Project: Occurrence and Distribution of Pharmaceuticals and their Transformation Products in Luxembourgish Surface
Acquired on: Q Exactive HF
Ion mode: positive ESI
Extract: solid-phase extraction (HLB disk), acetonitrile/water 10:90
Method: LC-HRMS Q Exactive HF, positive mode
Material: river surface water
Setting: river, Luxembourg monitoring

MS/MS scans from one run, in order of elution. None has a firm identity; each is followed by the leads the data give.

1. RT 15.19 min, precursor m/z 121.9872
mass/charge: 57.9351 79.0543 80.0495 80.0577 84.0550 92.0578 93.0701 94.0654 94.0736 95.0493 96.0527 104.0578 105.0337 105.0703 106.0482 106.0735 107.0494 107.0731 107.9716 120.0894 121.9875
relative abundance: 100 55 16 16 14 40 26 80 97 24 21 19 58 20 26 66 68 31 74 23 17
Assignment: No formula scored well. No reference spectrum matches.

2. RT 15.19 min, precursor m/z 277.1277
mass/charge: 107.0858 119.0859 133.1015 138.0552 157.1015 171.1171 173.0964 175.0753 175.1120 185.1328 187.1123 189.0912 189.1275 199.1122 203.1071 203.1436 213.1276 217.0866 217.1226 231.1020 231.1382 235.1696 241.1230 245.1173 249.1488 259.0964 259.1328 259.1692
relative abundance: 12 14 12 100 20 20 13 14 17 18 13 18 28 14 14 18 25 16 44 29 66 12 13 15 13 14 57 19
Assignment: Composition C12H21O7+; not identified further. A better scan would help confirm this. Much of the strong signal is not assigned to this ion.

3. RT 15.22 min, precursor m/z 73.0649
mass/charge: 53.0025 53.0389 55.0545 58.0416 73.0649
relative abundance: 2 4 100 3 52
annotation: - - [C4H7+] - [C4H9O+ precursor]
Assignment: C4H9O+; most likely C4H8O as [M+H]+. No structure assigned. Confidence 0.95.
Candidates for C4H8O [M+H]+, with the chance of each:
- Butanone, CCC(C)=O (47%)
- 2-methylpropanal, CC(C)C=O (11%)
- other (42%)

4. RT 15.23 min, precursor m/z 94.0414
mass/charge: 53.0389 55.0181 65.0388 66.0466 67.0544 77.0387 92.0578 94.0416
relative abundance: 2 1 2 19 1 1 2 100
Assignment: Neutral losses: CO to 66.0466. Fragments with one fitting formula: 65.0388 C5H5+, 53.0389 C4H5+. No formula scored well. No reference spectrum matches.

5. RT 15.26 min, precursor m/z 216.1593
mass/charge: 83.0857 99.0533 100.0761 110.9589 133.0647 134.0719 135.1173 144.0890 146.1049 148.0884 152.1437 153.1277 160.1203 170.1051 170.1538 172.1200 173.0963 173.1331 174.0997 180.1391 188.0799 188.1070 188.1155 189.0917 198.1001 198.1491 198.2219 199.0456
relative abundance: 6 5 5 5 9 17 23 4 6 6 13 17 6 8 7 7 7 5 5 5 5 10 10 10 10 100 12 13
annotation: [C6H11+] - [C5H10NO+] - - [C9H10O+•] [C10H15+] - - - [C10H18N+] [C10H17O+] - - [C10H20NO+] - - - - [C11H18NO+] - - - - - [C11H20NO2+] - -
Assignment: C11H22NO3+; most likely C11H21NO3 as [M+H]+. No structure assigned. Confidence 0.82.

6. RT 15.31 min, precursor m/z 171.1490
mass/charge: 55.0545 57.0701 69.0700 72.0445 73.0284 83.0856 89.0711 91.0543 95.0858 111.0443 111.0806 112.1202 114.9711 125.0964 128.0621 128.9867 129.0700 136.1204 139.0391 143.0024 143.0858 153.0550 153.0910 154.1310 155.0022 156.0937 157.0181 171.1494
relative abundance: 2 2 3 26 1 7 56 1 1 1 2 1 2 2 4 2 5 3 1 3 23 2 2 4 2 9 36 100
annotation: - [C4H9+] [C5H9+] [C3H6NO+] - [C6H11+] [C3H9N2O+] - - - [C7H11O+] - - [C8H13O+] - - - - - - - - - - - - - [C9H19N2O+ precursor]
Assignment: Tentatively 3-Cyclohexyl-1,1-dimethylurea, CN(C)C(=O)NC1CCCCC1 or a related isomer (C9H18N2O, [M+H]+). Confidence 0.50.
Candidates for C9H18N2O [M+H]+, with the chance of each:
- 3-Cyclohexyl-1,1-dimethylurea, CN(C)C(=O)NC1CCCCC1 (31%)
- other (69%)

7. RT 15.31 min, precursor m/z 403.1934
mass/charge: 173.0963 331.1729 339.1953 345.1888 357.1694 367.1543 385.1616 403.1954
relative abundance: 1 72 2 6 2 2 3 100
annotation: - [C14H28NaO7+] - [C15H30NaO7+] - - - [C17H32NaO9+ precursor]
Assignment: C17H32NaO9+; most likely C17H32O9 as [M+Na]+. No structure assigned. A better scan would help confirm this. Confidence 0.77.
Candidates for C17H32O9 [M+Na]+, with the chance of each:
- C=CCOCCOCCOCCOCCOCCOCCOCC(=O)O (17%)
- C=COCCOCCOCCOCCOCCOCCOCCC(=O)O (11%)
- C=CC(=O)OCCOCCOCCOCCOCCOCCOCCO (3%)
- other (69%)

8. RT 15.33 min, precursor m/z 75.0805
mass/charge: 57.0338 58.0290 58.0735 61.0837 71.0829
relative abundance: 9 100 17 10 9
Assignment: Ion formula probably C4H11O+. A better scan would help confirm this.
